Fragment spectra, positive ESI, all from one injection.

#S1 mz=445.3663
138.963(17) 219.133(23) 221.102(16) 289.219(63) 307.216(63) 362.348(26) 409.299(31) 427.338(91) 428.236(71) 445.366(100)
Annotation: Ion formula probably C29H49O3+. A better scan would help confirm this. Some main peaks are unassigned, so the spectrum may be mixed. Elutes at 40.9 min.

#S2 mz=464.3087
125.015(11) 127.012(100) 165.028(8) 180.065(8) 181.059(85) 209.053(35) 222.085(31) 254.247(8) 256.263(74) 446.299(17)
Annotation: Mass differences fit H2O to 446.299. Elutes at 40.9 min.

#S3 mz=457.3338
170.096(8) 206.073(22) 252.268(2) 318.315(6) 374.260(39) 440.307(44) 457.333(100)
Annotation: Mass differences fit NH3 to 440.307. Fragments with one fitting formula: 170.096 C12H12N+. Elutes at 41.0 min.

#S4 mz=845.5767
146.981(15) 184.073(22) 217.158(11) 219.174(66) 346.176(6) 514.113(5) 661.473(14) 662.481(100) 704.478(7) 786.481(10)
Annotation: Tentatively the lipid PC 40:9 (C48H78NO8P, [M+NH4]+). Confidence 0.56. Elutes at 41.2 min.
Fragment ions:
- 184.073 C5H15NO4P+
- 217.158 C15H21O+
- 219.174 C15H23O+

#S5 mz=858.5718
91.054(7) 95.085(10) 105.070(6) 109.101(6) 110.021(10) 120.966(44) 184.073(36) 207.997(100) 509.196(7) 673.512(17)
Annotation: Fragments with one fitting formula: 109.101 C8H13+, 105.070 C8H9+, 95.085 C7H11+, 91.054 C7H7+. Elutes at 41.2 min.

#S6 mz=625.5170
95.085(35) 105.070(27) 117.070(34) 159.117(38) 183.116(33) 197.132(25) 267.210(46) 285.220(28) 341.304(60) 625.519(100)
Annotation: Likely formula C41H70O5 ([M+H-H2O]+, ion C41H69O4+). Confidence 0.84. Elutes at 41.4 min.
Fragment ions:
- 95.085 C7H11+
- 105.070 C8H9+
- 117.070 C9H9+
- 159.117 C12H15+
- 183.116 C14H15+
- 197.132 C15H17+
- 267.210 C20H27+
- 285.220 C20H29O+
- 341.304 C21H41O3+
- 625.519 precursor

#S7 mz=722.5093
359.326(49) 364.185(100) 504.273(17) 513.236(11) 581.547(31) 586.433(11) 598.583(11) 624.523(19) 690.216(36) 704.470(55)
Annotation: Composition C41H73NO7P+; not identified further. A better scan would help confirm this. Elutes at 41.5 min.

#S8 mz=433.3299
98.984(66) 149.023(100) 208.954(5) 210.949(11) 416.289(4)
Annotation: Ion formula probably C27H45O4+. Confidence 0.58. Elutes at 41.6 min.
Fragment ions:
- 149.023 C8H5O3+
Chance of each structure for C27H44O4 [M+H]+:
- 0.16 2-O-decyl 1-O-nonyl benzene-1,2-dicarboxylate, CCCCCCCCCCOC(=O)c1ccccc1C(=O)OCCCCCCCCC
- 0.84 not listed

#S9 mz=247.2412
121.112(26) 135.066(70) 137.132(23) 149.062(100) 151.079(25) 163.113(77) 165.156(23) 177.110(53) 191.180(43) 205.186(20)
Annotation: Composition C18H31+; not identified further. A better scan would help confirm this. Some main peaks are unassigned, so the spectrum may be mixed. Elutes at 41.7 min.

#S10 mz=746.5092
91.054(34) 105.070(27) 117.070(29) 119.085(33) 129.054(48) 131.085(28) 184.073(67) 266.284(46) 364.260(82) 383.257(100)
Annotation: Ion formula probably C43H73NO7P+. Confidence 0.68. Elutes at 41.8 min.
Fragment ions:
- 91.054 C7H7+
- 105.070 C8H9+
- 117.070 C9H9+
- 119.085 C9H11+
- 129.054 C6H9O3+
- 131.085 C10H11+
- 184.073 C5H15NO4P+
- 266.284 C18H36N+
- 364.260 C18H39NO4P+
- 383.257 C25H35O3+

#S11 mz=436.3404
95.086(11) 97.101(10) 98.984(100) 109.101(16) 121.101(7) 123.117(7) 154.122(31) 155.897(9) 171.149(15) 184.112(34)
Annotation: Ion formula probably C26H46NO4+. A better scan would help confirm this. Elutes at 41.8 min.

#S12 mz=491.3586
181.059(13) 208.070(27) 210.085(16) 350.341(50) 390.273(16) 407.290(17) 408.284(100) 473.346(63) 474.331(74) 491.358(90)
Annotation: Candidate ion formulas, none certain: C27H47N4O4+ (65% of fragment height). The first would be C27H46N4O4 as [M+H]+. Under C27H47N4O4+: main product ions: 474.331 C27H44N3O4+, 473.346 C27H45N4O3+, 408.284 C22H38N3O4+, 407.290 C23H39N2O4+, 390.273 C22H36N3O3+, 350.341 C23H44NO+. Elutes at 41.9 min.

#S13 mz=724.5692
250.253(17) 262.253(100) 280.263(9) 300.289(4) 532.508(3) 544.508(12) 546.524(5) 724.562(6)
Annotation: Tentatively the lipid HexCer 36:3;O2 (C42H77NO8, [M+H]+). Confidence 0.64. Elutes at 41.9 min.
Fragment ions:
- 250.253 C17H32N+
- 262.253 C18H32N+
- 280.263 C18H34NO+
- 300.289 C18H38NO2+
- 544.508 C36H66NO2+
- 546.524 C36H68NO2+

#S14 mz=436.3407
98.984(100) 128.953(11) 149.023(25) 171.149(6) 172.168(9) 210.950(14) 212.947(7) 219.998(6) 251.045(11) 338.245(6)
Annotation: Ion formula probably C26H46NO4+. A better scan would help confirm this. Elutes at 42.0 min.

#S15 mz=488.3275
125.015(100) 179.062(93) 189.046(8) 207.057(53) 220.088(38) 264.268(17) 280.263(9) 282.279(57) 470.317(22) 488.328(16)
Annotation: Mass differences fit H2O to 470.317. Candidate ion formulas, none certain: C29H47NO3P+ (100% of fragment height); C30H47ClNO2+ (100% of fragment height). Elutes at 42.1 min.

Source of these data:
Species: Mus musculus
Mass spectrometer: LTQ Orbitrap Velos
Method: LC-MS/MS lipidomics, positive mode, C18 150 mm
Material: brain cortex
Treatment: wild-type West Nile virus
Time: 1 days
Extract: MPLEx chloroform/methanol, lipid phase
Strain: C57BL/6J
Study: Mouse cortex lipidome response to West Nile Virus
Keywords: omics, lipidomics, WNV
